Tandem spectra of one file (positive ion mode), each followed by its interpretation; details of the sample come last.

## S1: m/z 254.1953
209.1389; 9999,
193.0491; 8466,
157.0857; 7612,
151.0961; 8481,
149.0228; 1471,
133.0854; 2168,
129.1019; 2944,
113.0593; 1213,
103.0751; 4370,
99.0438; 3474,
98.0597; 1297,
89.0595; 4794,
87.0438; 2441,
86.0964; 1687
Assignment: Losses from the precursor: C2H7N to 209.1389. By mass alone: 151.0961 C6H15O4+, 129.1019 C6H13N2O+, 86.0964 C5H12N+. RT 1.2 min.

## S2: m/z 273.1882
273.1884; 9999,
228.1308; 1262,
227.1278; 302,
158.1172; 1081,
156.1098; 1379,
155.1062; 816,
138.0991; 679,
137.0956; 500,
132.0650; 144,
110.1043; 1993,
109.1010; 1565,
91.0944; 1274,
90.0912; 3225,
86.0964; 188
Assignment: Losses from the precursor: C2H7N to 228.1308. By mass alone: 155.1062 C9H15O2+, 109.1010 C8H13+, 90.0912 C4H12NO+, 86.0964 C5H12N+. RT 1.6 min.

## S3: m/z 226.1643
209.1378; 6025 <C9H21O5+ (NH3 lost)>,
191.0727; 369,
177.1116; 382,
165.1117; 491 <C7H17O4+ (C2H7NO lost)>,
147.1011; 1266 <C7H15O3+ (C2H9NO2 lost)>,
133.0855; 3027 <C6H13O3+ (C3H11NO2 lost)>,
121.0855; 382,
103.0751; 9999 <C5H11O2+>,
89.0595; 4990 <C4H9O2+>,
87.0995; 216,
86.0963; 311,
84.0443; 218
Assignment: Tentatively COCCOCCOCCOCCO or a related isomer (C9H20O5, [M+NH4]+). Likely class: Organooxygen compounds. RT 1.2 min.
Structure candidates for C9H20O5 [M+NH4]+, most likely first: 42% COCCOCCOCCOCCO; 58% something else

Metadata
Source: Homo sapiens
Acquired on: Q Exactive
Study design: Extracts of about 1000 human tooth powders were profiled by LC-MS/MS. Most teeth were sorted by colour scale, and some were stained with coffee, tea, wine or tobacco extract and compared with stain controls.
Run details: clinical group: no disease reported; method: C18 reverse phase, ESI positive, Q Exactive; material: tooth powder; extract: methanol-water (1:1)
Project: phase2 1000 teeth
